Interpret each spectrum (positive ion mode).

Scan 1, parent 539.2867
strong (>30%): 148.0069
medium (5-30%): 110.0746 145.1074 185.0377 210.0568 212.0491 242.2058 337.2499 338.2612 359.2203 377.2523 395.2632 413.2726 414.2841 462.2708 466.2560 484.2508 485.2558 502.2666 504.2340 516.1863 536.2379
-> Small ions: 145.1074 C5H13N4O+. No formula scored well. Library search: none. Eluted at 4.7 min.

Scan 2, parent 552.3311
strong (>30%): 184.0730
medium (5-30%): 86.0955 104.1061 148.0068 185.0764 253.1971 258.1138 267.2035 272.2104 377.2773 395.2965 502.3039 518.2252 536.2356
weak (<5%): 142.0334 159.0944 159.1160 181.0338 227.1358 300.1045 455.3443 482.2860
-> Tentative composition C26H51NO9P+. (p = 0.52). Eluted at 4.9 min.
Peaks:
  86.0955: C5H12N+
  104.1061: C5H14NO+
  142.0334: C2H8NO6+
  159.1160: C12H15+
  258.1138: C15H16NO3+
  482.2860: C22H45NO8P+

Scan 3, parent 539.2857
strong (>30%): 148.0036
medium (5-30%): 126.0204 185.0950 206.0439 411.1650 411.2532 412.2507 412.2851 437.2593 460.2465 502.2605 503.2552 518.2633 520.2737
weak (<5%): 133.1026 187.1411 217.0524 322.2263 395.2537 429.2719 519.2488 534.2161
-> Tentative composition C26H45NNaO7S+. What was isolated is the M+1 isotope of that ion. (p = 0.61). Eluted at 4.3 min.

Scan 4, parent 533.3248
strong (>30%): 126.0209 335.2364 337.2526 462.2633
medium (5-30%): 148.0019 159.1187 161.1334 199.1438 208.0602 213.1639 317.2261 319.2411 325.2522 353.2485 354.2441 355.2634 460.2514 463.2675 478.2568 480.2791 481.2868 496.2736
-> Likely Taurocholic acid, CC(CCC(=O)NCCS(=O)(=O)O)C1CCC2C3C(O)CC4CC(O)CCC4(C)C3CC(O)C12C or a close isomer (C26H45NO7S, [M+NH4]+). Likely class: Steroids and steroid derivatives. (p = 0.74). Eluted at 4.3 min.
Peaks:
  159.1187: C9H19S+
  199.1438: C10H19N2O2+
  208.0602: C10H10NO4+
  213.1639: C16H21+
  317.2261: C16H33N2O2S+
  325.2522: C23H33O+
  460.2514: C23H40O7S+•
  480.2791: C26H42NO5S+
  481.2868: C26H43NO5S+•
Chance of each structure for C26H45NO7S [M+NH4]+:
  taurohyocholic acid, CC(CCC(=O)NCCS(=O)(=O)O)C1CCC2C3C(O)C(O)C4CC(O)CCC4(C)C3CCC12C: 20%
  CC(CCC(=O)NCCS(=O)(=O)O)C1CCC2C3(O)CCC4CC(O)CCC4(C)C3CC(O)C12C: 9%
  CC(CCC(=O)NCCS(=O)(=O)O)C1CCC2(O)C3C(O)CC4CC(O)CCC4(C)C3CCC12C: 7%
  Taurocholic acid, CC(CCC(=O)NCCS(=O)(=O)O)C1CCC2C3C(O)CC4CC(O)CCC4(C)C3CC(O)C12C: 4%
  other: 60%

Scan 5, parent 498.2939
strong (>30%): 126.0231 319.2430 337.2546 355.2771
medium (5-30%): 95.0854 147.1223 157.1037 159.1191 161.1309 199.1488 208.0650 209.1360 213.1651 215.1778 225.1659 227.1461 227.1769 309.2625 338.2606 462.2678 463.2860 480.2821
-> Neutral losses: H2O to 480.2821. Small ions: 95.0854 C7H11+. No formula scored well. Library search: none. Eluted at 4.7 min.

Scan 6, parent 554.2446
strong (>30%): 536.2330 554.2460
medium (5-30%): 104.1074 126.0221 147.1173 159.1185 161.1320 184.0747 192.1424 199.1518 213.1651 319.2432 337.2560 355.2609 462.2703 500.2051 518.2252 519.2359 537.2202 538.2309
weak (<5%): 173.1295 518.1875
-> Neutral losses: NH3 to 537.2202, H2O to 536.2330, 2 H2O to 518.2252. Small ions: 161.1320 C12H17+, 147.1173 C11H15+, 104.1074 C5H14NO+. No formula scored well. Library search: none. Eluted at 4.3 min.

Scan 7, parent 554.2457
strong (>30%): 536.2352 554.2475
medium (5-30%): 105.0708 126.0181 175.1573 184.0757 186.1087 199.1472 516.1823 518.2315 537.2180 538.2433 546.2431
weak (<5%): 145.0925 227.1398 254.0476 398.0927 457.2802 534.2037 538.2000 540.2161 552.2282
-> Neutral losses: NH3 to 537.2180, H2O to 536.2352. Small ions: 126.0181 C5H4NO3+, 105.0708 C8H9+. No formula scored well. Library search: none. Eluted at 4.2 min.

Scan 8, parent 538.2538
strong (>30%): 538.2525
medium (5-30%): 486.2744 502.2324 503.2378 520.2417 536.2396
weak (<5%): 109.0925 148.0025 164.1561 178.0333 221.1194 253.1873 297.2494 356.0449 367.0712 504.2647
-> Neutral losses: H2O to 520.2417, H2S to 504.2647, 2 H2O to 502.2324. Ranked ion formulas (unconfirmed): C30H37FN3O3S+ (83% of fragment height). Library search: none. Eluted at 5.1 min.

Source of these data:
Organism: Mus musculus
MS platform: maXis
Study design: Blood samples from antibiotic-treated mice were profiled by mass spectrometry.
Method: maXis qTOF
Material: blood
Data set: Antibiotic Mice blood 2.11.19
